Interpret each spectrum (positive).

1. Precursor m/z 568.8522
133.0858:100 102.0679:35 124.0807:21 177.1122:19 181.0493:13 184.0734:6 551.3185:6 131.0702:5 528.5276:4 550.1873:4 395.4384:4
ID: Fragments with one fitting formula: 133.0858 C6H13O3+, 131.0702 C6H11O3+. Commonly read as 133.0858 (polyethylene glycol unit), though other structures fit. RT 194 s.

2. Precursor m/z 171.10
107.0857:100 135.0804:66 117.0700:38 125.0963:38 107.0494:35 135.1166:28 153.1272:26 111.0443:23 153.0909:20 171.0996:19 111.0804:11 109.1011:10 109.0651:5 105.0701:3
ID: Fragments with one fitting formula: 125.0963 C8H13O+, 111.0804 C7H11O+, 111.0443 C6H7O2+, 109.1011 C8H13+, 109.0651 C7H9O+, 107.0857 C8H11+. RT 195 s.

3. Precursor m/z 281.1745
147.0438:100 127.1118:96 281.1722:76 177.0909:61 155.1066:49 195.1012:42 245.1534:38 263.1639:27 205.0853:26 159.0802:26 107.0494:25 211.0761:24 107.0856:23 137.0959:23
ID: Fragments with one fitting formula: 155.1066 C9H15O2+, 127.1118 C8H15O+, 107.0856 C8H11+, 107.0494 C7H7O+. RT 196 s.

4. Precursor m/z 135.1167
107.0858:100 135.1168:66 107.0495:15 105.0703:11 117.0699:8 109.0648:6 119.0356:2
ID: Fragments with one fitting formula: 107.0858 C8H11+, 105.0703 C8H9+. RT 198 s.

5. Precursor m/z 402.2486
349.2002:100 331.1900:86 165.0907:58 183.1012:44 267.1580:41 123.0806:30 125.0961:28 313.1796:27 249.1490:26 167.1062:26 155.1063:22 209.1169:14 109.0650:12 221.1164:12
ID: Fragments with one fitting formula: 125.0961 C8H13O+, 123.0806 C8H11O+, 109.0650 C7H9O+. RT 200 s.

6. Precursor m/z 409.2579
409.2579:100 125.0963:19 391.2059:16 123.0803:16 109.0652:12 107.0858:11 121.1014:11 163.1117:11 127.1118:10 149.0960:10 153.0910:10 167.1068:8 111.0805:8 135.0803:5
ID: Fragments with one fitting formula: 163.1117 C11H15O+, 127.1118 C8H15O+, 125.0963 C8H13O+, 111.0805 C7H11O+, 109.0652 C7H9O+, 107.0858 C8H11+. RT 202 s.

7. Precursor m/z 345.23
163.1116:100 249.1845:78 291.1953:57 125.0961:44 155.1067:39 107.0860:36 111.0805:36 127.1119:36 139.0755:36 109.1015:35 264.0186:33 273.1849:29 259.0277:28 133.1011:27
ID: Fragments with one fitting formula: 155.1067 C9H15O2+, 133.1011 C10H13+, 127.1119 C8H15O+, 125.0961 C8H13O+, 111.0805 C7H11O+, 109.1015 C8H13+, 107.0860 C8H11+. RT 208 s.

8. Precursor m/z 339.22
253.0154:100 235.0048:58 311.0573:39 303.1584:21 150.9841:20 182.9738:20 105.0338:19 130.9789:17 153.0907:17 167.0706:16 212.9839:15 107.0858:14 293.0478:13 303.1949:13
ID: Fragments with one fitting formula: 107.0858 C8H11+. RT 209 s.

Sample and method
Acquired on: qExactive
Run type: blank
Method: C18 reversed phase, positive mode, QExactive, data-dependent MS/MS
Data set: Fermentation Festival Samples GNPS
Tags: Fermentation
